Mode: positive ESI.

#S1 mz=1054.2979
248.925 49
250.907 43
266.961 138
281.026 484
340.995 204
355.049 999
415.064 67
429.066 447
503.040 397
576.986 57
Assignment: Likely siloxane background ion. A better scan would help confirm this. Confidence 0.93. Retention 25.3 min.

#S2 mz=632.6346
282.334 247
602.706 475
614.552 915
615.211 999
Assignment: Ion formula C42H82NO2+; adduct and structure open. A better scan would help confirm this. Some main peaks are unassigned, so the spectrum may be mixed. Retention 25.5 min.

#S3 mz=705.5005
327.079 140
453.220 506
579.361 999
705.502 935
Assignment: Tentative composition C45H70O4P+. A better scan would help confirm this. Confidence 0.81. Retention 24.6 min.
Peaks: 705.502 C45H70O4P+ precursor; 579.361 C36H52O4P+; 453.220 C27H34O4P+; 327.079 C18H16O4P+
Structure candidates for C45H69O4P [M+H]+, most likely first: tris(2-nonylphenyl) phosphate, CCCCCCCCCc1ccccc1OP(=O)(Oc1ccccc1CCCCCCCCC)Oc1ccccc1CCCCCCCCC 25%; tris(4-nonylphenyl) phosphate, CCCCCCCCCc1ccc(OP(=O)(Oc2ccc(CCCCCCCCC)cc2)Oc2ccc(CCCCCCCCC)cc2)cc1 3%; something else 72%

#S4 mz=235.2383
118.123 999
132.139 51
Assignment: Ion formula C12H31N2O2+; adduct and structure open. A better scan would help confirm this. Confidence 0.95. Retention 25.7 min.
Peaks: 132.139 C7H18NO+; 118.123 C6H16NO+

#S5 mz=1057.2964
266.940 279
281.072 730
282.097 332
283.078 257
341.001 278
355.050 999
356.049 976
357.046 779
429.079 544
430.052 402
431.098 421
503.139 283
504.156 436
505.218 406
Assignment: Likely siloxane background ion. A better scan would help confirm this. Confidence 0.93. Retention 25.3 min.

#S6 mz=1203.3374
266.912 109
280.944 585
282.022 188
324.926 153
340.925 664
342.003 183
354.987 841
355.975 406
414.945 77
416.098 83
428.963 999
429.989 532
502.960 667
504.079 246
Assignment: Likely siloxane background ion. A better scan would help confirm this. Confidence 0.93. Retention 26.0 min.

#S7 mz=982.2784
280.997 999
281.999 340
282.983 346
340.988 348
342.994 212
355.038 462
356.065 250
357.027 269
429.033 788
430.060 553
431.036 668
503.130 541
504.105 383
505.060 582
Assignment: Likely siloxane background ion. A better scan would help confirm this. Confidence 0.93. Retention 24.8 min.

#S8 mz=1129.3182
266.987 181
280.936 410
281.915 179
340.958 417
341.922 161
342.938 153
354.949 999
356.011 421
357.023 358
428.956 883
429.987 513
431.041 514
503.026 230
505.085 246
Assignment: Likely siloxane background ion. A better scan would help confirm this. Confidence 0.93. Retention 25.8 min.

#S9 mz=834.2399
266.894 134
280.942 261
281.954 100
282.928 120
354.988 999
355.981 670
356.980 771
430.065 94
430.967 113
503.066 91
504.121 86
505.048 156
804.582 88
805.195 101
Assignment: Likely siloxane background ion. A better scan would help confirm this. Confidence 0.93. Retention 23.9 min.

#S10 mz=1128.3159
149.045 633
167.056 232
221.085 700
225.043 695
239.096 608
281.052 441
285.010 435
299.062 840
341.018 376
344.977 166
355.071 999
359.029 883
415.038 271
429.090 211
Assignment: Small ions: 149.045 C5H9O5+. Retention 25.6 min.

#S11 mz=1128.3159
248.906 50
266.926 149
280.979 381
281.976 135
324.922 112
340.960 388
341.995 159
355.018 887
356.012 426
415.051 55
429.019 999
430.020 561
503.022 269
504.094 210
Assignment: Likely siloxane background ion. A better scan would help confirm this. Confidence 0.93. Retention 25.6 min.

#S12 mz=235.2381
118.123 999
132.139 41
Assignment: Tentative composition C12H31N2O2+. Confidence 0.59. Retention 25.9 min.
Peaks: 132.139 C7H18NO+; 118.123 C6H16NO+

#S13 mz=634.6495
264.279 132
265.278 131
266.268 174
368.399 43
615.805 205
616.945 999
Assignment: Tentative composition C42H84NO2+. Some main peaks are unassigned, so the spectrum may be mixed. Retention 25.5 min.

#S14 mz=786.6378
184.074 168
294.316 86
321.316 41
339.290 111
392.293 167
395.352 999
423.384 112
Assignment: A weak lead: PE O-40:2, C45H88NO7P, [M+H]+. Confidence 0.61. Retention 25.1 min.
Peaks: 423.384 C27H51O3+; 395.352 C25H47O3+; 392.293 C20H43NO4P+; 339.290 C21H39O3+; 321.316 C22H41O+; 294.316 C20H40N+; 184.074 C5H15NO4P+

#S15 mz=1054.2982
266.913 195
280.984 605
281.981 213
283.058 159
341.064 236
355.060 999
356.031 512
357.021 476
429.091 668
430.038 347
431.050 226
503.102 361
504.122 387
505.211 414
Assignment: Likely siloxane background ion. A better scan would help confirm this. Confidence 0.93. Retention 25.5 min.

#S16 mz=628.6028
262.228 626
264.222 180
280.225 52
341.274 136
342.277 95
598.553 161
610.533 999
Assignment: Ion formula C42H78NO2+; adduct and structure open. A better scan would help confirm this. Some main peaks are unassigned, so the spectrum may be mixed. Retention 23.9 min.

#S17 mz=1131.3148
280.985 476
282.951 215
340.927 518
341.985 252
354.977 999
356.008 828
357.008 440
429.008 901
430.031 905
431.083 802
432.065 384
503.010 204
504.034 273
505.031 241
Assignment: Likely siloxane background ion. A better scan would help confirm this. Confidence 0.93. Retention 25.6 min.

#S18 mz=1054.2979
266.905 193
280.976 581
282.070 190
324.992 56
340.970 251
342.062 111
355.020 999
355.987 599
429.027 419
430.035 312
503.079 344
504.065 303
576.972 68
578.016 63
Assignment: Likely siloxane background ion. A better scan would help confirm this. Confidence 0.93. Retention 25.2 min.

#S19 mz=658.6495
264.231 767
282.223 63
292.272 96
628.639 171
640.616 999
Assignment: A weak lead: Cer 44:2;O2, C44H85NO3, [M+H-H2O]+. A better scan would help confirm this. Confidence 0.55. Retention 25.5 min.
Peaks: 640.616 C44H80O2+•; 628.639 C43H82NO+ (loss of CH2O)

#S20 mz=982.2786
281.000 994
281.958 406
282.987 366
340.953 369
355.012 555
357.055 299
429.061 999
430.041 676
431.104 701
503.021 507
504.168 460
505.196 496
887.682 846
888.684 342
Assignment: Likely siloxane background ion. A better scan would help confirm this. Confidence 0.93. Retention 25.0 min.

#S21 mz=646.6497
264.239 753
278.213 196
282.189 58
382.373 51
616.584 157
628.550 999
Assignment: Ion formula C43H84NO2+; adduct and structure open. A better scan would help confirm this. Some main peaks are unassigned, so the spectrum may be mixed. Retention 25.9 min.

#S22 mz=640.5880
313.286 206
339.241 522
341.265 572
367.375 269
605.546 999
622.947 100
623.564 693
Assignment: Tentative composition C39H78NO5+. Retention 24.5 min.

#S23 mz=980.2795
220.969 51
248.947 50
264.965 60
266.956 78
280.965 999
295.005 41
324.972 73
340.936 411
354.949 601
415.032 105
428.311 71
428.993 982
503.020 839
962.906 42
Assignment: Likely siloxane background ion. A better scan would help confirm this. Confidence 0.93. Retention 25.0 min.

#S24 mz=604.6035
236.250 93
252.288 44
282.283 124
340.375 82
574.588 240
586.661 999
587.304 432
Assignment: Likely inorganic or metal-containing ion. Confidence 0.80. Retention 24.8 min.

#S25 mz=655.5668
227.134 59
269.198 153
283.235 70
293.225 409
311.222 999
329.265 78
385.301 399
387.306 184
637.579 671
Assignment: Tentative composition C43H75O4+. Retention 24.2 min.

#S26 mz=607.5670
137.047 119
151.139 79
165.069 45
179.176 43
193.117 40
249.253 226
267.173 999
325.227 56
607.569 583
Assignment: Ion formula C39H75O4+; adduct and structure open. A better scan would help confirm this. Retention 25.3 min.

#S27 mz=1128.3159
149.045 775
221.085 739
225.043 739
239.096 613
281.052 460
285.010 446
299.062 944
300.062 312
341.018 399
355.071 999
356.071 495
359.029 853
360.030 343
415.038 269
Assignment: Small ions: 149.045 C5H9O5+. Retention 25.6 min.

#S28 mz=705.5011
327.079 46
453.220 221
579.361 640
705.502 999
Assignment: Tentative composition C45H70O4P+. A better scan would help confirm this. Confidence 0.81. Retention 24.8 min.
Peaks: 705.502 C45H70O4P+ precursor; 579.361 C36H52O4P+; 453.220 C27H34O4P+; 327.079 C18H16O4P+
Structure candidates for C45H69O4P [M+H]+, most likely first: tris(2-nonylphenyl) phosphate, CCCCCCCCCc1ccccc1OP(=O)(Oc1ccccc1CCCCCCCCC)Oc1ccccc1CCCCCCCCC 25%; tris(4-nonylphenyl) phosphate, CCCCCCCCCc1ccc(OP(=O)(Oc2ccc(CCCCCCCCC)cc2)Oc2ccc(CCCCCCCCC)cc2)cc1 3%; something else 72%

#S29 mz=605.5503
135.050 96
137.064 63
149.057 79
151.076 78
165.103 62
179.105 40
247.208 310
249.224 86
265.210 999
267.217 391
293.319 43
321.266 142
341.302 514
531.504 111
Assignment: Tentative composition C39H73O4+. A better scan would help confirm this. Some main peaks are unassigned, so the spectrum may be mixed. Retention 24.6 min.

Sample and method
Species: Homo sapiens
Acquired on: LTQ Orbitrap Velos
This injection: treatment: mock infection; strain: HEK293T-ACE2; material: cells
Project: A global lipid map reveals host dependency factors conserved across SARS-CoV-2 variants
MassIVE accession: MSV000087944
